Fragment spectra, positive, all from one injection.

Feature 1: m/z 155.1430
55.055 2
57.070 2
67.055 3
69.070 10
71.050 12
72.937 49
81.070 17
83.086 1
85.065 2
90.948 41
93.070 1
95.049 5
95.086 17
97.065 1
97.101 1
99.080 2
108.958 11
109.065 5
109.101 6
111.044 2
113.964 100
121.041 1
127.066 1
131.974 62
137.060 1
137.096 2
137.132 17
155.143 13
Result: Likely formula C10H18O ([M+H]+, ion C10H19O+). Some main peaks are unassigned, so the spectrum may be mixed. Observed at 151 s.

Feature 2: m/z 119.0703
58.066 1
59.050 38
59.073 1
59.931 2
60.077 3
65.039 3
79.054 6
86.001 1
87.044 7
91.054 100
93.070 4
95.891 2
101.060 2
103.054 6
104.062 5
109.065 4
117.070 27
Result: Likely formula C5H10O3 ([M+H]+, ion C5H11O3+). Observed at 167 s.

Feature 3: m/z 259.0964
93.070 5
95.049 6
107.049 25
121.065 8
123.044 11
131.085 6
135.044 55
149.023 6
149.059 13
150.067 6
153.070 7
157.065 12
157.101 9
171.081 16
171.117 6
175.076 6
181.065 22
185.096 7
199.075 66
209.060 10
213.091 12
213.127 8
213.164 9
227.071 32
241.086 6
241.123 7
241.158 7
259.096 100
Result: [M+H]+ of C15H14O4; probably Isorhapontigenin, COc1cc(C=Cc2cc(O)cc(O)c2)ccc1O or a near isomer. Observed at 170 s.
Annotated peaks: 93.070 C7H9+; 95.049 C6H7O+; 107.049 C7H7O+; 121.065 C8H9O+; 123.044 C7H7O2+; 135.044 C8H7O2+; 149.023 C8H5O3+; 149.059 C9H9O2+; 153.070 C12H9+; 157.065 C11H9O+; 171.081 C12H11O+ loss of C3H4O3; 175.076 C11H11O2+ loss of C4H4O2; 181.065 C13H9O+ loss of C2H6O3; 185.096 C13H13O+ loss of C2H2O3; 199.075 C13H11O2+ loss of C2H4O2; 209.060 C14H9O2+ loss of CH6O2; 213.091 C14H13O2+ loss of CH2O2; 227.071 C14H11O3+ loss of CH4O; 241.086 C15H13O3+ loss of H2O; 259.096 C15H15O4+ (precursor)
Candidates for C15H14O4 [M+H]+, with the chance of each: Rhapontigenin, COc1ccc(C=Cc2cc(O)cc(O)c2)cc1O 0.18; Isorhapontigenin, COc1cc(C=Cc2cc(O)cc(O)c2)ccc1O 0.11; none of these 0.71

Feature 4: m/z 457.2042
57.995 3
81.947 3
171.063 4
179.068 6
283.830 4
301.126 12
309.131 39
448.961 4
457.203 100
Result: Ranked ion formulas (unconfirmed): C20H34NaO10+ (score 0.51, explains 65%). The first would be C20H34O10 as [M+Na]+. Under C20H34NaO10+: assigned ions: 309.131 C14H22NaO6+, 301.126 C12H22NaO7+, 179.068 C8H12NaO3+, 171.063 C6H12NaO4+. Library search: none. Observed at 184 s.

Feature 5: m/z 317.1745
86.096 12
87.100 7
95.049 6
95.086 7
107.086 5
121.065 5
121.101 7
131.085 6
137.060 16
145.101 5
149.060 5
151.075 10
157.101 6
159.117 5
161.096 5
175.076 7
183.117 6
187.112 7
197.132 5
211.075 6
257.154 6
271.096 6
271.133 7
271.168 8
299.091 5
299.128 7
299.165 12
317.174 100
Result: Neutral losses: H2O to 299.165, CH2O2 to 271.168, C2H6O to 271.133, C2H4O2 to 257.154. Low-mass fragments fit 161.096 C11H13O+, 151.075 C9H11O2+, 121.065 C8H9O+, 107.086 C8H11+, 95.086 C7H11+, 95.049 C6H7O+, 86.096 C5H12N+. No formula scored well. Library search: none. Observed at 185 s.

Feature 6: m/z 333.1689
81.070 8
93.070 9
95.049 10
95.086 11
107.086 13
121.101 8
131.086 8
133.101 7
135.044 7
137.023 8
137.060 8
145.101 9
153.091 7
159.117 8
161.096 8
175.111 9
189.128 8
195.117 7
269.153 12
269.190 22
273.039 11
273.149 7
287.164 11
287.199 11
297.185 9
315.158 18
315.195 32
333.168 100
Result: Neutral losses: H2O to 315.158, CH2O2 to 287.164, CH2O2 + H2O to 269.153. Low-mass fragments fit 161.096 C11H13O+, 153.091 C9H13O2+, 137.060 C8H9O2+, 107.086 C8H11+, 95.086 C7H11+, 95.049 C6H7O+, 93.070 C7H9+, 81.070 C6H9+. No formula scored well. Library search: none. Observed at 188 s.

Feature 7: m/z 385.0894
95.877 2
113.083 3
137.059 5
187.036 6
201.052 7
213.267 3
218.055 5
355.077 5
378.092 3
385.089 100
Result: Tentative composition C18H18NaO8+. Observed at 193 s.
Annotated peaks: 137.059 C8H9O2+; 187.036 C9H8NaO3+; 201.052 C10H10NaO3+; 218.055 C10H11NaO4+•; 385.089 C18H18NaO8+ (precursor)

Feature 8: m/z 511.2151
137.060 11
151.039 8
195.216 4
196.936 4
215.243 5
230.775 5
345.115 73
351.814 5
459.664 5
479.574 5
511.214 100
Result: Low-mass fragments fit 137.060 C8H9O2+. Ranked ion formulas (unconfirmed): C23H36NaO11+ (score 0.34, explains 49%). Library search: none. Observed at 220 s.

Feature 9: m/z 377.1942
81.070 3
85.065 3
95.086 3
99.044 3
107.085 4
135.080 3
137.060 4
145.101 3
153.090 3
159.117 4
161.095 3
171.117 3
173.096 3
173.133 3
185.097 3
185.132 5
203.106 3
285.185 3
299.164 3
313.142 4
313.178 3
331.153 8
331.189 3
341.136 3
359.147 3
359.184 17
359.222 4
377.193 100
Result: Neutral losses: H2O to 359.184, CH2O2 to 331.189, C2H6O to 331.153, CH2O2 + H2O to 313.178. Low-mass fragments fit 137.060 C8H9O2+, 135.080 C9H11O+, 107.085 C8H11+, 99.044 C5H7O2+, 95.086 C7H11+, 85.065 C5H9O+, 81.070 C6H9+. No formula scored well. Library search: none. Observed at 220 s.

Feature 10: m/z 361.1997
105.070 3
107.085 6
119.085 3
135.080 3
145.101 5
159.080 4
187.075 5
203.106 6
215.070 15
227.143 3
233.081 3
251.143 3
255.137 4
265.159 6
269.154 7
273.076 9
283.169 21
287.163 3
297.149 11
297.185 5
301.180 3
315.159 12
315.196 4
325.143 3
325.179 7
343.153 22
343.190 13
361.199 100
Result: Neutral losses: 2 H2O to 325.179, C2H6O to 315.159. Low-mass fragments fit 135.080 C9H11O+, 119.085 C9H11+, 107.085 C8H11+, 105.070 C8H9+. No formula scored well. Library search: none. Observed at 232 s.

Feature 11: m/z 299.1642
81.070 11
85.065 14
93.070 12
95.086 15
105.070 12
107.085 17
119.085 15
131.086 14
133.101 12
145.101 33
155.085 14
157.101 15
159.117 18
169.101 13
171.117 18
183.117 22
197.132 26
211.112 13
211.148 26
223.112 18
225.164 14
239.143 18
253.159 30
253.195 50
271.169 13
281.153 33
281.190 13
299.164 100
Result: Ion formula C19H23O3+; adduct and structure open. Observed at 234 s.
Annotated peaks: 81.070 C6H9+; 85.065 C5H9O+; 93.070 C7H9+; 95.086 C7H11+; 105.070 C8H9+; 107.085 C8H11+; 119.085 C9H11+; 155.085 C12H11+; 169.101 C13H13+; 183.117 C14H15+; 197.132 C15H17+; 211.112 C15H15O+ loss of C4H8O2; 211.148 C16H19+ loss of C3H4O3; 223.112 C16H15O+ loss of C3H8O2; 225.164 C17H21+ loss of C2H2O3; 239.143 C17H19O+ loss of C2H4O2; 253.159 C18H21O+ loss of CH2O2; 271.169 C18H23O2+ loss of CO; 281.153 C19H21O2+ loss of H2O; 299.164 C19H23O3+ (precursor)

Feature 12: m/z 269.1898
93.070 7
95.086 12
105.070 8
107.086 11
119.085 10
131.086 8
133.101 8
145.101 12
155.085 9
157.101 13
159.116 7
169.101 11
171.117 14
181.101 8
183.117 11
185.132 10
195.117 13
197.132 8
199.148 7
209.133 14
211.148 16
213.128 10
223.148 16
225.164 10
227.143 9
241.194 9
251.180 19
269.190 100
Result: Ion formula C19H25O+; adduct and structure open. Observed at 235 s.
Annotated peaks: 93.070 C7H9+; 95.086 C7H11+; 105.070 C8H9+; 107.086 C8H11+; 119.085 C9H11+; 155.085 C12H11+; 169.101 C13H13+; 181.101 C14H13+ loss of C5H12O; 183.117 C14H15+ loss of C5H10O; 185.132 C14H17+ loss of C5H8O; 195.117 C15H15+ loss of C4H10O; 197.132 C15H17+ loss of C4H8O; 199.148 C15H19+ loss of C4H6O; 209.133 C16H17+ loss of C3H8O; 211.148 C16H19+ loss of C3H6O; 213.128 C15H17O+ loss of C4H8; 223.148 C17H19+ loss of C2H6O; 225.164 C17H21+ loss of C2H4O; 227.143 C16H19O+ loss of C3H6; 241.194 C18H25+ loss of CO; 269.190 C19H25O+ (precursor)

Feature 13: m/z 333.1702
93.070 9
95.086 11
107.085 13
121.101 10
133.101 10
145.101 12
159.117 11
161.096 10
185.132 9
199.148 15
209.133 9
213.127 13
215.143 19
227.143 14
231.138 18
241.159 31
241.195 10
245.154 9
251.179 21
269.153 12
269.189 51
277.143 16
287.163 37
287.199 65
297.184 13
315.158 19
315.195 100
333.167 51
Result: Tentative composition C19H25O5+. Observed at 238 s.
Annotated peaks: 93.070 C7H9+; 95.086 C7H11+; 107.085 C8H11+; 161.096 C11H13O+; 185.132 C14H17+; 199.148 C15H19+; 209.133 C16H17+; 213.127 C15H17O+; 215.143 C15H19O+; 227.143 C16H19O+; 231.138 C15H19O2+; 241.159 C17H21O+ loss of C2H4O4; 245.154 C16H21O2+ loss of C3H4O3; 269.153 C18H21O2+ loss of CH2O2 + H2O; 277.143 C16H21O4+ loss of C3H4O; 287.163 C18H23O3+ loss of CH2O2; 315.158 C19H23O4+ loss of H2O; 333.167 C19H25O5+ (precursor)

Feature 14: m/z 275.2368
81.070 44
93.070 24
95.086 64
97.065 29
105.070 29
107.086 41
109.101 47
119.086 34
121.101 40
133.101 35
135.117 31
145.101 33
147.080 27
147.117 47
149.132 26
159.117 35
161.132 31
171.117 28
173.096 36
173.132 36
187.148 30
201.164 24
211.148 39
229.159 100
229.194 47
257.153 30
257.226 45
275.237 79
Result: Ion formula C19H31O+; adduct and structure open. Observed at 244 s.
Annotated peaks: 81.070 C6H9+; 93.070 C7H9+; 95.086 C7H11+; 97.065 C6H9O+; 105.070 C8H9+; 107.086 C8H11+; 109.101 C8H13+; 119.086 C9H11+; 147.080 C10H11O+; 149.132 C11H17+; 161.132 C12H17+; 187.148 C14H19+ loss of C5H12O; 201.164 C15H21+ loss of C4H10O; 229.194 C17H25+ loss of C2H6O; 257.226 C19H29+ loss of H2O; 275.237 C19H31O+ (precursor)

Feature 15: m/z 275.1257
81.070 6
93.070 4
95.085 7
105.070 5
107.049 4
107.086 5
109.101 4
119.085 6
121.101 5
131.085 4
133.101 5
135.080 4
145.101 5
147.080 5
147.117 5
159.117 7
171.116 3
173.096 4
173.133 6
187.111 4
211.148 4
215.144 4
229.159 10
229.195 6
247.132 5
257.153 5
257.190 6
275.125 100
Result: Likely formula C14H20O4 ([M+Na]+, ion C14H20NaO4+). Observed at 249 s.
Annotated peaks: 81.070 C6H9+; 93.070 C7H9+; 95.085 C7H11+; 105.070 C8H9+; 107.049 C7H7O+; 107.086 C8H11+; 109.101 C8H13+; 119.085 C9H11+; 135.080 C9H11O+; 147.080 C10H11O+; 173.096 C12H13O+; 187.111 C13H15O+ loss of CH5NaO3; 275.125 C14H20NaO4+ (precursor)

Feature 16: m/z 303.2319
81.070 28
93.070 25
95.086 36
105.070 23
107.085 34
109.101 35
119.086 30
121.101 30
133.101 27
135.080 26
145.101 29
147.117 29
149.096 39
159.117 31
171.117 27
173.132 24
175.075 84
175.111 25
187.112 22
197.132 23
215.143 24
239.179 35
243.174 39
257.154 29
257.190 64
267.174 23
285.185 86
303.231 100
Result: Ion formula C20H31O2+; adduct and structure open. Observed at 257 s.
Annotated peaks: 81.070 C6H9+; 93.070 C7H9+; 95.086 C7H11+; 105.070 C8H9+; 107.085 C8H11+; 109.101 C8H13+; 119.086 C9H11+; 135.080 C9H11O+; 149.096 C10H13O+; 175.075 C11H11O2+; 175.111 C12H15O+; 187.112 C13H15O+; 215.143 C15H19O+ loss of C5H12O; 239.179 C18H23+ loss of C2H8O2; 243.174 C17H23O+ loss of C3H8O; 257.190 C18H25O+ loss of C2H6O; 303.231 C20H31O2+ (precursor)

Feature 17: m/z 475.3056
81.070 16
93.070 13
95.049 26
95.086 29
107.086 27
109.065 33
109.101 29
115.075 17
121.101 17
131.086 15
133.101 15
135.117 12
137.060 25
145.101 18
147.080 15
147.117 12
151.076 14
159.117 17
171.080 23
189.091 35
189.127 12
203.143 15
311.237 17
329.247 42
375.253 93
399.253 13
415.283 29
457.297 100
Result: Ion formula C28H43O6+; adduct and structure open. Observed at 268 s.
Annotated peaks: 81.070 C6H9+; 93.070 C7H9+; 95.049 C6H7O+; 95.086 C7H11+; 107.086 C8H11+; 109.065 C7H9O+; 109.101 C8H13+; 115.075 C6H11O2+; 137.060 C8H9O2+; 147.080 C10H11O+; 151.076 C9H11O2+; 171.080 C12H11O+; 189.091 C12H13O2+; 189.127 C13H17O+; 203.143 C14H19O+; 311.237 C22H31O+; 329.247 C22H33O2+; 375.253 C23H35O4+; 399.253 C25H35O4+ loss of C3H8O2; 415.283 C26H39O4+ loss of C2H4O2

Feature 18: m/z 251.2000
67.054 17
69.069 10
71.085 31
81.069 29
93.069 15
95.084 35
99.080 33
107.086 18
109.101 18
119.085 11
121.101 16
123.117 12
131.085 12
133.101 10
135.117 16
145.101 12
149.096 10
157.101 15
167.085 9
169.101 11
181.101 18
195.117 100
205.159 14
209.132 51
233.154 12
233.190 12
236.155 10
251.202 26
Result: Tentative composition C16H27O2+. Observed at 275 s.
Annotated peaks: 67.054 C5H7+; 69.069 C5H9+; 71.085 C5H11+; 81.069 C6H9+; 99.080 C6H11O+; 107.086 C8H11+; 109.101 C8H13+; 119.085 C9H11+; 123.117 C9H15+; 149.096 C10H13O+; 205.159 C14H21O+ loss of C2H6O; 233.190 C16H25O+ loss of H2O; 251.202 C16H27O2+ (precursor)

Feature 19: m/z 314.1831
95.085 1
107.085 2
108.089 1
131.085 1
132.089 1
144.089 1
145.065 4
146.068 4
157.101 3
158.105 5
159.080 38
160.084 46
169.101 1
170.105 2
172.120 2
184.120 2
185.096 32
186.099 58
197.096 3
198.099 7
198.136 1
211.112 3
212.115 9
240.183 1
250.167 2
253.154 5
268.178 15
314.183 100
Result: Ion formula C20H25O3+; adduct and structure open. The selected precursor is its M+1 isotope peak. Observed at 276 s.

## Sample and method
Source given for the study: environmental samples
MS platform: Q Exactive
Study design: Environmental samples from many habitats (soil, sediment, water, plants, animals) contributed to the Earth Microbiome Project were profiled by untargeted LC-MS/MS. The design is a cross-habitat survey without a single intervention; blanks and QC mixes are included.
Method: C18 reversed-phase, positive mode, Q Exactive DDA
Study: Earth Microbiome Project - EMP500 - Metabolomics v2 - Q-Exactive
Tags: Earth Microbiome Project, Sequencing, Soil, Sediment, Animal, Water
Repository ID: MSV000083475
